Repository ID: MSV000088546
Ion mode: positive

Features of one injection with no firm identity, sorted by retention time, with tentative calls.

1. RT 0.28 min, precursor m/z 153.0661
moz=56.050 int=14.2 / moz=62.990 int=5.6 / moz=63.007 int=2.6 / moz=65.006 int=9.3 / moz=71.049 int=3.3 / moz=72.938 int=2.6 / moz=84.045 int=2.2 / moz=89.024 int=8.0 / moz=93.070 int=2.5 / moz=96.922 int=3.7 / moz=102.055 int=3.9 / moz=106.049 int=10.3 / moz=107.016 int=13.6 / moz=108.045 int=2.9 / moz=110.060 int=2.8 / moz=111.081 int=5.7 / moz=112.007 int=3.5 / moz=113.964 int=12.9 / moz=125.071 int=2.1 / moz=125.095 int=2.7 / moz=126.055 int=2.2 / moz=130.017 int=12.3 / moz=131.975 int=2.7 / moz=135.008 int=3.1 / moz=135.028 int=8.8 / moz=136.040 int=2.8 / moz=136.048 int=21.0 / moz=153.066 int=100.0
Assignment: Ion C7H9N2O2+, likely [M+H]+ of C7H8N2O2; structure open.

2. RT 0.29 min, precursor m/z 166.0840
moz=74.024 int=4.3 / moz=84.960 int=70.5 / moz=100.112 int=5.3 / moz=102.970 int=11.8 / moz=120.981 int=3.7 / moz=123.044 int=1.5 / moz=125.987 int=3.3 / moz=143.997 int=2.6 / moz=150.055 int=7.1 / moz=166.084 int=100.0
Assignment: Ion formula C7H13NNaO2+; adduct and structure open. Another ion of the same compound would help confirm this.

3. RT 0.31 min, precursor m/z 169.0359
moz=55.030 int=0.6 / moz=70.040 int=1.5 / moz=96.068 int=2.6 / moz=97.076 int=1.1 / moz=98.035 int=2.6 annotation=C3H4N3O+ (loss of C2HNO2) / moz=99.019 int=0.9 / moz=109.065 int=1.4 / moz=109.076 int=4.5 / moz=123.056 int=1.4 / moz=123.081 int=0.5 / moz=124.087 int=6.1 / moz=125.071 int=0.7 / moz=126.030 int=11.1 annotation=C4H4N3O2+ (loss of HNCO) / moz=126.103 int=1.7 / moz=127.033 int=0.5 / moz=141.041 int=24.5 annotation=C4H5N4O2+ (loss of CO) / moz=142.044 int=0.9 / moz=144.041 int=0.8 / moz=150.055 int=1.4 / moz=151.048 int=2.8 / moz=152.009 int=7.3 / moz=152.032 int=1.2 / moz=152.071 int=0.8 / moz=169.036 int=100.0 annotation=C5H5N4O3+ (precursor)
Assignment: [M+H]+ of C5H4N4O3, probably Uric acid, O=c1[nH]c(=O)c2[nH]c(O)nc2[nH]1. (p = 0.86).
Ranked candidates for C5H4N4O3 [M+H]+: 0.86 Uric acid, O=c1[nH]c(=O)c2[nH]c(O)nc2[nH]1; 0.04 2,4-dihydro-1H-pyrazolo[4,3-d]pyrimidine-3,5,7-trione, O=c1[nH]c(=O)c2[nH][nH]c(=O)c2[nH]1; 0.10 not listed

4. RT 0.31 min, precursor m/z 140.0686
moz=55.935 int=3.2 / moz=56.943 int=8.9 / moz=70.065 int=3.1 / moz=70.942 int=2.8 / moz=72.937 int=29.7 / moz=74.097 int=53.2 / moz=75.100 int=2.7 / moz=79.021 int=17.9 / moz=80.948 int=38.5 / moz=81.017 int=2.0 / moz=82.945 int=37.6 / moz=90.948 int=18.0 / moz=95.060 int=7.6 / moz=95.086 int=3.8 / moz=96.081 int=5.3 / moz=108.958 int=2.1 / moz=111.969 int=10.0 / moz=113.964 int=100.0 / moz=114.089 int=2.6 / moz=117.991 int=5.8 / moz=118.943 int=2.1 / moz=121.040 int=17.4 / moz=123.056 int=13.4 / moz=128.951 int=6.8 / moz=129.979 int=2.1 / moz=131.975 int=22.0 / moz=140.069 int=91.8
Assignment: Reads as inorganic or metal-containing ion. This scan alone may not settle the call. (p = 0.78)

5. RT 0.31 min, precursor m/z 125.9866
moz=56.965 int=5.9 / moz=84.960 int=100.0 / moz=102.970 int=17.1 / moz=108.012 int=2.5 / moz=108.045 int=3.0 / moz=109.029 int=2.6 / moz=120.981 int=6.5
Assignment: Reads as calcium adduct ion (CaC3H4NO2+). (p = 0.65)

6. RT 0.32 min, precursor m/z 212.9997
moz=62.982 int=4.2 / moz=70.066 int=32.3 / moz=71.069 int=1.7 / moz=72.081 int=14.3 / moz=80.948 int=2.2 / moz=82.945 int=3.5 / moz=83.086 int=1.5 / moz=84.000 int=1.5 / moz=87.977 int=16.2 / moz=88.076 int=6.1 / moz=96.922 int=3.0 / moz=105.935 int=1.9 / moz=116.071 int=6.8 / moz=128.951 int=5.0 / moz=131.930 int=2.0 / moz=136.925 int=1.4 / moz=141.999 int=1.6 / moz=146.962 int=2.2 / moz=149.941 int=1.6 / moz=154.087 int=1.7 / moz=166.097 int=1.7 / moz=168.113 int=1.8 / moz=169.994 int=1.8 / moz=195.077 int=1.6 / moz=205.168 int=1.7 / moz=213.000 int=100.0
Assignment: Reads as inorganic or metal-containing ion. This scan alone may not settle the call. (p = 0.78)

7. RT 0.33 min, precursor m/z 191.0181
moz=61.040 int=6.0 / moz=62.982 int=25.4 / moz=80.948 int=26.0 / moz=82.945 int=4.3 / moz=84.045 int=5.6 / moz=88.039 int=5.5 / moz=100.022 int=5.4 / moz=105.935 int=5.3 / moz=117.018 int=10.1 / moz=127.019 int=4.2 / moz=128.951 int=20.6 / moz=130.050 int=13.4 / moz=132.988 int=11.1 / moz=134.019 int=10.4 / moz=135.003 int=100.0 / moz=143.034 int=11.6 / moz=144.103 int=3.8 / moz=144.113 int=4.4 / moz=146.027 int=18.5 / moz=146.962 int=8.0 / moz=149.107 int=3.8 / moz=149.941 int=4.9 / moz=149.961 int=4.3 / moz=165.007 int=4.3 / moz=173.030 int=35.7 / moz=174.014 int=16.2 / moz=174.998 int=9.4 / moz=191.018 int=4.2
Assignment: Ion formula C5H4N4NaO3+; adduct and structure open. Another ion of the same compound would help confirm this.

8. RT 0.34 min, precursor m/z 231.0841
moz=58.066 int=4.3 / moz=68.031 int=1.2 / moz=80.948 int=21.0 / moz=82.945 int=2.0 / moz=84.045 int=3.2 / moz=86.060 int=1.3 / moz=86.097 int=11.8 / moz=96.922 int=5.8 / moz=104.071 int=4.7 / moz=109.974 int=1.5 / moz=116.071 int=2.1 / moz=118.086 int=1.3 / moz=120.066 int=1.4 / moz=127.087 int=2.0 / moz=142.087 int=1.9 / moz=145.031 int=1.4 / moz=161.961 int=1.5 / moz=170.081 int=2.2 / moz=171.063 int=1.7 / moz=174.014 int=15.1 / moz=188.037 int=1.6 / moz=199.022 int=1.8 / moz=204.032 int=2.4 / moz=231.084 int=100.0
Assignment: By mass alone: 127.087 C6H11N2O+, 120.066 C4H10NO3+, 86.060 C4H8NO+, 84.045 C4H6NO+, 58.066 C3H8N+. Possible markers: 84.045 (glutamate or glutamine fragment). No formula scored well. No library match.

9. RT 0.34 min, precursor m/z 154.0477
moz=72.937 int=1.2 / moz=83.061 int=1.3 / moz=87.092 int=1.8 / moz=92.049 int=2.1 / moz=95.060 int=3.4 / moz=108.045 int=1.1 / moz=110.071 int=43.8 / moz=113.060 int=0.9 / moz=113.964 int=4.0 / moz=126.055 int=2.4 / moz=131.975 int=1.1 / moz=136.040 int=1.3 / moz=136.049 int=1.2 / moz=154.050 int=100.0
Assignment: No formula scored well. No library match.

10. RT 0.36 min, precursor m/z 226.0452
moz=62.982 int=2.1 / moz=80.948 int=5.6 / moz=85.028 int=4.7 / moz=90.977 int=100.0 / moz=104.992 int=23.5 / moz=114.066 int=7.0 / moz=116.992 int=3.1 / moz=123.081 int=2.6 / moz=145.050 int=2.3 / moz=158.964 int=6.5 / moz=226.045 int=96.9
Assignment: Reads as inorganic or metal-containing ion. (p = 0.80)

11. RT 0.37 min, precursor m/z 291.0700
moz=80.948 int=3.0 / moz=159.028 int=100.0 annotation=C5H4N4NaO+ / moz=160.031 int=5.4 / moz=176.066 int=19.5 annotation=C5H10N3O4+ / moz=291.070 int=10.1 annotation=C10H12N4NaO5+ (precursor)
Assignment: [M+Na]+ of C10H12N4O5, probably Inosine, O=c1nc[nH]c2c1ncn2C1OC(CO)C(O)C1O. (p = 0.83).
Ranked candidates for C10H12N4O5 [M+Na]+: 0.83 Inosine, O=c1nc[nH]c2c1ncn2C1OC(CO)C(O)C1O; 0.03 Allopurinol riboside, OCC1OC(n2ncc3c(O)ncnc32)C(O)C1O; 0.14 not listed

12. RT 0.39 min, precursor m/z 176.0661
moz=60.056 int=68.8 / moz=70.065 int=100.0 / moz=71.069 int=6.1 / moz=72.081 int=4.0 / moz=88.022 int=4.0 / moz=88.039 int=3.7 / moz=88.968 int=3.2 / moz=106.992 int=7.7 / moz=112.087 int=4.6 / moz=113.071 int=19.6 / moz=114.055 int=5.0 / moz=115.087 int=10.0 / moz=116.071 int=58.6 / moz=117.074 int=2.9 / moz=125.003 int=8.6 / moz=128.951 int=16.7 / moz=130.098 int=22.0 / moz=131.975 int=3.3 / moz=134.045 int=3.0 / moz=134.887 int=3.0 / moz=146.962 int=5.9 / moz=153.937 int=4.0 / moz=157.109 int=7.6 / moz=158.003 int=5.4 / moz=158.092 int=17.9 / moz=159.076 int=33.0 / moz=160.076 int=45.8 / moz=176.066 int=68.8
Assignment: Ion formula C5H10N3O4+; adduct and structure open. This scan alone may not settle the call.

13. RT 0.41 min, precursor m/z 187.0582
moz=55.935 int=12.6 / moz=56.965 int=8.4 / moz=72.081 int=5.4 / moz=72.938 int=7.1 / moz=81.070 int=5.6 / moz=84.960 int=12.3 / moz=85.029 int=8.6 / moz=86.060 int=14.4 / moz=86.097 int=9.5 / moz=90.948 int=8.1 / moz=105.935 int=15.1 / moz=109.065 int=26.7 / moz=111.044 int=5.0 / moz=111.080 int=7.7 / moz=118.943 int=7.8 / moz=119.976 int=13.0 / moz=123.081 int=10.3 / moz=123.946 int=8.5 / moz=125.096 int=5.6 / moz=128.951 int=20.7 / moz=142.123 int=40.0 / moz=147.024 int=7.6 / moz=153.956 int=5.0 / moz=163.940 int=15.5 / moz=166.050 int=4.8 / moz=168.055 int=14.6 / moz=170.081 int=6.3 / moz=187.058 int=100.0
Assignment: By mass alone: 111.080 C7H11O+, 85.029 C4H5O2+. No formula scored well. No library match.

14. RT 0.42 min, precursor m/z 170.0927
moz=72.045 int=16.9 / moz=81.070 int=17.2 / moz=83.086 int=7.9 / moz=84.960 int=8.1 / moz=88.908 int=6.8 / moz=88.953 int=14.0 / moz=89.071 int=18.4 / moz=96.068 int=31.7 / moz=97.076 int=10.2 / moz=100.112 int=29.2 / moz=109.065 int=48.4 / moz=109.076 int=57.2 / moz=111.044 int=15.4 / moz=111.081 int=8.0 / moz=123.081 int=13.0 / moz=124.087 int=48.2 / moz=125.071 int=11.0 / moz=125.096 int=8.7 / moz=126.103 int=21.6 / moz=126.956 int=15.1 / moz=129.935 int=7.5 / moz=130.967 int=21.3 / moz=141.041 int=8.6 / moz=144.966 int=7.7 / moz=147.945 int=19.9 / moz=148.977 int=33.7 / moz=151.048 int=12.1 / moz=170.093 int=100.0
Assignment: Ion C7H12N3O2+, likely [M+H]+ of C7H11N3O2; structure open.

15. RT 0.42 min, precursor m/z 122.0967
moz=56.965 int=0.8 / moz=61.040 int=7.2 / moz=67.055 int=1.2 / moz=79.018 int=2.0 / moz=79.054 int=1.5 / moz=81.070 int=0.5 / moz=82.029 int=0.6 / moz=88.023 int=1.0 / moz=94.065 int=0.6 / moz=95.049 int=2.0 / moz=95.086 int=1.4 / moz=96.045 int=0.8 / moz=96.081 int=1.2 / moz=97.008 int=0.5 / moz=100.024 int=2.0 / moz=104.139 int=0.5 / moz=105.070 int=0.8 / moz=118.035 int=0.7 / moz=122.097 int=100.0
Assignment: Tentative composition C8H12N+. This scan alone may not settle the call.
